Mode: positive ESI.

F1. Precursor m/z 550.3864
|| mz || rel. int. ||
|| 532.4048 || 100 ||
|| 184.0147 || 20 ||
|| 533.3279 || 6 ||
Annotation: Composition C28H57NO7P+; not identified further. A better scan would help confirm this. Much of the strong signal is not assigned to this ion. Observed at 9.5 min.

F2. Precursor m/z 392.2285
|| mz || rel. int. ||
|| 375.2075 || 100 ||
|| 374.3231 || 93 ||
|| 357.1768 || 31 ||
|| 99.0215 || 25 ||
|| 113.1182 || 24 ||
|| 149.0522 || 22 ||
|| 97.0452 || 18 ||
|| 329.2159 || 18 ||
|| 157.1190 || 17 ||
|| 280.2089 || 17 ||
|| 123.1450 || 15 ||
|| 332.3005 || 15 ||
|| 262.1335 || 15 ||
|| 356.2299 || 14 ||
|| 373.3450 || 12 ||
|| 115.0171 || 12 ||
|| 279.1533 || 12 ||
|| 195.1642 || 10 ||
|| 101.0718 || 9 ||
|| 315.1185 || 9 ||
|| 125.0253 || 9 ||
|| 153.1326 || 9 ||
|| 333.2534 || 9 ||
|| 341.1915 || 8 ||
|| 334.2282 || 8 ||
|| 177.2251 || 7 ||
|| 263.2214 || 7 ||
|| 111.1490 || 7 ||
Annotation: Best ion formula, uncertain: C18H34NO8+. A better scan would help confirm this. Observed at 9.6 min.

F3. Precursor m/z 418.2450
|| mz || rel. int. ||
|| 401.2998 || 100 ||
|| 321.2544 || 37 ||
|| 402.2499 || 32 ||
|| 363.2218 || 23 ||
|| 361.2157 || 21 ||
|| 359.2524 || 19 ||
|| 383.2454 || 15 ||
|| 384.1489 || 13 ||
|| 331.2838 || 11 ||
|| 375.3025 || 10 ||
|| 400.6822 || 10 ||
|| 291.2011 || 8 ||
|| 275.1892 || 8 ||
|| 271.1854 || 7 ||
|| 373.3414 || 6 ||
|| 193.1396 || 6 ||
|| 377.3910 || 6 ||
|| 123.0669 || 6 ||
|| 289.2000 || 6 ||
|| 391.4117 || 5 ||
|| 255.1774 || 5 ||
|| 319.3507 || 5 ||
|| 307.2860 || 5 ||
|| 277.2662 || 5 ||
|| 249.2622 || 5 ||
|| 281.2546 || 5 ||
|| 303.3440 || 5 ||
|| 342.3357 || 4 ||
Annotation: Best ion formula, uncertain: C20H36NO8+. A better scan would help confirm this. Much of the strong signal is not assigned to this ion. Observed at 9.7 min.

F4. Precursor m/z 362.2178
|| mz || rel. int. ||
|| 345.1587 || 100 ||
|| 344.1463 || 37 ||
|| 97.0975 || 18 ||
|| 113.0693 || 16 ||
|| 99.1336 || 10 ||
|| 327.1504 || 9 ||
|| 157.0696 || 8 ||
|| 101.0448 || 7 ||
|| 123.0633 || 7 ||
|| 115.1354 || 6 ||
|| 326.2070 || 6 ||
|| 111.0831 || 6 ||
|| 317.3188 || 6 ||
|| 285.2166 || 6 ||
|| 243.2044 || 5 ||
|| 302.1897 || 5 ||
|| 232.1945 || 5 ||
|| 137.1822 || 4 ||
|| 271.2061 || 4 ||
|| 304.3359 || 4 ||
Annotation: Best ion formula, uncertain: C17H32NO7+. A better scan would help confirm this. Observed at 9.8 min.

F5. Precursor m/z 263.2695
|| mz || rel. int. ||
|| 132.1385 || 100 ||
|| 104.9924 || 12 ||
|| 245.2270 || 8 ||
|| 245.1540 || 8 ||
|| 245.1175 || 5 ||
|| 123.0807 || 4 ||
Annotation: Best ion formula, uncertain: C14H35N2O2+. Observed at 9.9 min.

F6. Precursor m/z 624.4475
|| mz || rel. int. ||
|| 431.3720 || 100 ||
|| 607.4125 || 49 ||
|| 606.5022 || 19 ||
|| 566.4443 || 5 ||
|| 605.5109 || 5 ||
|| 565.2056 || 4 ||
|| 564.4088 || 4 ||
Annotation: Best ion formula, uncertain: C35H62NO8+. A better scan would help confirm this. Observed at 9.9 min.

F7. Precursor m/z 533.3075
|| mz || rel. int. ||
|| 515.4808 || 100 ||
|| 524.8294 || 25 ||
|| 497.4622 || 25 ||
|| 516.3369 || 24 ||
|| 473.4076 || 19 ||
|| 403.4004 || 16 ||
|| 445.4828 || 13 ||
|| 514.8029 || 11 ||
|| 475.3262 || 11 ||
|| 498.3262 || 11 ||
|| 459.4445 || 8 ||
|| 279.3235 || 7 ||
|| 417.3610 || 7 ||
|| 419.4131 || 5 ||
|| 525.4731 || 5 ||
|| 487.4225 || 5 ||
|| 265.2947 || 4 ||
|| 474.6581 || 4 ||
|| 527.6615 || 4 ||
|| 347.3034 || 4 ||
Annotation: Best ion formula, uncertain: C28H46NaO8+. A better scan would help confirm this. Observed at 10.0 min.

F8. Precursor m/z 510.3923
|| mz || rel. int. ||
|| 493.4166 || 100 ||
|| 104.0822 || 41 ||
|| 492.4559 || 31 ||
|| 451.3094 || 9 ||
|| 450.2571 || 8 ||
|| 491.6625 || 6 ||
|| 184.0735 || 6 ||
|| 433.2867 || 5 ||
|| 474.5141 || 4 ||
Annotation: Best ion formula, uncertain: C26H57NO6P+. A better scan would help confirm this. Observed at 10.1 min.

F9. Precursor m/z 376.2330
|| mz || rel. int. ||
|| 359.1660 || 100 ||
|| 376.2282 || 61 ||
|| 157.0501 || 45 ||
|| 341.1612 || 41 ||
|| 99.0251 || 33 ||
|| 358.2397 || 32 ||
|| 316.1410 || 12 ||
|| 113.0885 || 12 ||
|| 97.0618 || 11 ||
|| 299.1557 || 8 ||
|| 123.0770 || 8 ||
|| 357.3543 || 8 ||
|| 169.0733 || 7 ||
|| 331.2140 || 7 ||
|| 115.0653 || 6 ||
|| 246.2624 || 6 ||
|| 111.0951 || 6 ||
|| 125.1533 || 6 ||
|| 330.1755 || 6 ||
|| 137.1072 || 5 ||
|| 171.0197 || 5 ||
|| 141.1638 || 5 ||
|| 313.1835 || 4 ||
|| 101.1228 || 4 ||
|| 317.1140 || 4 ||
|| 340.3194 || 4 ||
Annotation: Fragments with one fitting formula: 157.0501 C7H9O4+, 137.1072 C8H13N2+. Observed at 10.1 min.

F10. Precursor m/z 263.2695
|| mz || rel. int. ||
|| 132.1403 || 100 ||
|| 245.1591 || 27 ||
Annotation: Best ion formula, uncertain: C14H35N2O2+. A better scan would help confirm this. Much of the strong signal is not assigned to this ion. Observed at 10.5 min.

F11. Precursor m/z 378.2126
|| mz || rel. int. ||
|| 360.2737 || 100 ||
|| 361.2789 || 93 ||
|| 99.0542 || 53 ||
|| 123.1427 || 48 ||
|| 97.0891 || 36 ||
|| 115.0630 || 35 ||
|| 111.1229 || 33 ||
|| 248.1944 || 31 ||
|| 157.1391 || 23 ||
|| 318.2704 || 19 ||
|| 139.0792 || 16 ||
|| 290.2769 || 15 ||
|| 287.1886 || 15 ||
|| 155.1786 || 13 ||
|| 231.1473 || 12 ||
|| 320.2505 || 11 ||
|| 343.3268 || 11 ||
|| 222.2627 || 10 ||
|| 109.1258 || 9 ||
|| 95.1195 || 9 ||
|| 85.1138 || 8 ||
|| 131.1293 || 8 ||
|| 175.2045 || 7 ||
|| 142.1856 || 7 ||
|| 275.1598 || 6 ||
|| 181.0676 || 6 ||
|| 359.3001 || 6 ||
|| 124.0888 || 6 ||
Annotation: Fragments with one fitting formula: 131.1293 C5H15N4+. Observed at 10.7 min.

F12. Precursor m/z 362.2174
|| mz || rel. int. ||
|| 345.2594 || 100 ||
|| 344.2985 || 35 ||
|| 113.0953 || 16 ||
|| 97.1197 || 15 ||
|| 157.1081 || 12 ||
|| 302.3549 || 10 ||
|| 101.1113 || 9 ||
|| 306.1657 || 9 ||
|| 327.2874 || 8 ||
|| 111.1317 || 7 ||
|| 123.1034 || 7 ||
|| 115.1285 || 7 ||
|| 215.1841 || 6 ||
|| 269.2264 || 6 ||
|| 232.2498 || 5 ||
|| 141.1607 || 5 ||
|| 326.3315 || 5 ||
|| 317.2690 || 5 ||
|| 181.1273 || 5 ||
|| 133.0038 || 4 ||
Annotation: Composition C17H32NO7+; not identified further. A better scan would help confirm this. Observed at 10.7 min.

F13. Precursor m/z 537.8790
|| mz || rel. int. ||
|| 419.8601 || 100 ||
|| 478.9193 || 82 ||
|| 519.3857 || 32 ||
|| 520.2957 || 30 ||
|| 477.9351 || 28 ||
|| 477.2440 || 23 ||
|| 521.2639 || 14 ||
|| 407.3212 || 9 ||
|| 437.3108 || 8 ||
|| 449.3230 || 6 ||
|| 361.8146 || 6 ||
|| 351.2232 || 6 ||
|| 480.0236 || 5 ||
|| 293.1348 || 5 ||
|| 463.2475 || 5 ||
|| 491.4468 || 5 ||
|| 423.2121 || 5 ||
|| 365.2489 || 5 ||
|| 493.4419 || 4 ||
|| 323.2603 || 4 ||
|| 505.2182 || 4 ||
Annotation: Reads as inorganic or metal-containing ion. A better scan would help confirm this. Observed at 10.7 min.

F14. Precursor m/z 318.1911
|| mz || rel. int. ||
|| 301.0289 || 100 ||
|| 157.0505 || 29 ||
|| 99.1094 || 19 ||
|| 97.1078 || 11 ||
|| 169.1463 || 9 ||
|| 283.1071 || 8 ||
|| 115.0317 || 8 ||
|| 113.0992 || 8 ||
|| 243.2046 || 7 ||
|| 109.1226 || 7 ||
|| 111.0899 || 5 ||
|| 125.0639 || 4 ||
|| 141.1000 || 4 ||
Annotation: Composition C15H28NO6+; not identified further. A better scan would help confirm this. Much of the strong signal is not assigned to this ion. Observed at 10.7 min.

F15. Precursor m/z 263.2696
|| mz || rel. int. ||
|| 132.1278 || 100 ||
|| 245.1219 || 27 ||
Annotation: Best ion formula, uncertain: C14H35N2O2+. A better scan would help confirm this. Much of the strong signal is not assigned to this ion. Observed at 11.1 min.

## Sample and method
Species: Homo sapiens
MS platform: LTQ Velos ETD
Sample: method: LC-MS/MS lipidomics positive mode; material: blood plasma; clinical group: undiagnosed disease network participant (proband or relative)
Data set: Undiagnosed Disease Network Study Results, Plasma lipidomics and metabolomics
